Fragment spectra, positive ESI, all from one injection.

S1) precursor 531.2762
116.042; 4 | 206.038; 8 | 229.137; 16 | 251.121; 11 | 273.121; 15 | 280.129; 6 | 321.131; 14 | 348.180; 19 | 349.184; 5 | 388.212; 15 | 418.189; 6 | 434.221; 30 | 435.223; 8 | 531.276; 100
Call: Formula: undetermined. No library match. It comes off at 3.8 min.

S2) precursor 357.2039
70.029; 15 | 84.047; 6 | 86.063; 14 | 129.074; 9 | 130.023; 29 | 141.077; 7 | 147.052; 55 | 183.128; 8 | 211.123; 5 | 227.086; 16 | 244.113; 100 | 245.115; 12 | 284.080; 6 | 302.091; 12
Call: Low-mass fragments fit 141.077 C5H9N4O+, 70.029 C3H4NO+. Formula: undetermined. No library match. It comes off at 0.8 min.

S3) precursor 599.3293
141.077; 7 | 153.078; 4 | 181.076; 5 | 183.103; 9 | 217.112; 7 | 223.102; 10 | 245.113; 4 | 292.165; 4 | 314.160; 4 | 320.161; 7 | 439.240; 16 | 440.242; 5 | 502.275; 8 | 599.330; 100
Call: Low-mass fragments fit 141.077 C5H9N4O+. Formula: undetermined. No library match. It comes off at 2.7 min.

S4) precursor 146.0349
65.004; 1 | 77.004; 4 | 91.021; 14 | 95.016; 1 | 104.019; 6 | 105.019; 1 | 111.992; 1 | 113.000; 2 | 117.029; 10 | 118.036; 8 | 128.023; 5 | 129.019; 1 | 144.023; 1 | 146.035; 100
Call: Neutral losses: H2O to 128.023. Formula: undetermined. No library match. It comes off at 1.1 min.

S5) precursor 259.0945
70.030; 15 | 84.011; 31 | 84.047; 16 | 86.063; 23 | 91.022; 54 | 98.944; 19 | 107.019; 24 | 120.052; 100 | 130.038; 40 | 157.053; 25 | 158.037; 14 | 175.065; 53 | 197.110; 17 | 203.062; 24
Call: Formula: undetermined. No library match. It comes off at 1.2 min.

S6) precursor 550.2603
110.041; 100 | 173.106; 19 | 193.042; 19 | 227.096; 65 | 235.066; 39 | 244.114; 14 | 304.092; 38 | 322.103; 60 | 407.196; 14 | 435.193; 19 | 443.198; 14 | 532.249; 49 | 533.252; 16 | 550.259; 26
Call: Neutral losses: H2O to 532.249. Formula: undetermined. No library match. It comes off at 2.5 min.

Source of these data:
Study organism: Skin microbe isolates
Instrument: impact HD
Sample metadata: extract: SPE HLB, 100% MeOH elution; material: culture extract of skin isolate; medium: TSB; setting: human skin isolate
Study: Human Skin Microbiome Isolates
Accession: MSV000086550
